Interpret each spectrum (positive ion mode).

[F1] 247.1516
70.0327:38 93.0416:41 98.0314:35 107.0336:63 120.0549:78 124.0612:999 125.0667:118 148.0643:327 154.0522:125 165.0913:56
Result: No formula scored well. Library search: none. RT 6.1 min.

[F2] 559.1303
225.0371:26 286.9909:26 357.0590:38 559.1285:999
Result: Ion formula probably C26H25ClN6NaO3S+. A better scan would help confirm this. RT 6.2 min.
Peaks: 559.1285 = precursor; 357.0590 = C22H13O3S+; 225.0371 = C14H9OS+
Chance of each structure for C26H25ClN6O3S [M+Na]+: N#CCCN(C1CCCC1)S(=O)(=O)c1ccc(Nc2ncc3c(n2)-c2ccc(Cl)cc2NC(=O)C3)cc1: 0.08; [C-]#[N+]CCN(C1CCCC1)S(=O)(=O)c1ccc(Nc2ncc3c(n2)-c2ccc(Cl)cc2NC(=O)C3)cc1: 0.03; other: 0.89

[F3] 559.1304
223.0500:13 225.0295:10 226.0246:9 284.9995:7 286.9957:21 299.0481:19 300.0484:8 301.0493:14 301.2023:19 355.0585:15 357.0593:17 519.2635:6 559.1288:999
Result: Ion formula probably C26H25ClN6NaO3S+. A better scan would help confirm this. RT 6.2 min.
Peaks: 559.1288 = precursor; 284.9995 = C13H6ClN4S+
Chance of each structure for C26H25ClN6O3S [M+Na]+: N#CCCN(C1CCCC1)S(=O)(=O)c1ccc(Nc2ncc3c(n2)-c2ccc(Cl)cc2NC(=O)C3)cc1: 0.08; [C-]#[N+]CCN(C1CCCC1)S(=O)(=O)c1ccc(Nc2ncc3c(n2)-c2ccc(Cl)cc2NC(=O)C3)cc1: 0.03; other: 0.89

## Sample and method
Mass spectrometer: impact HD
Preparation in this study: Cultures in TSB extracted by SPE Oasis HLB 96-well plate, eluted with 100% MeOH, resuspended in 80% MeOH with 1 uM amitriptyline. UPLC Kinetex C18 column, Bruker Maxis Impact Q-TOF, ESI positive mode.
Run type: pooled QC
Title: Human Skin Microbiome Isolates
Tags: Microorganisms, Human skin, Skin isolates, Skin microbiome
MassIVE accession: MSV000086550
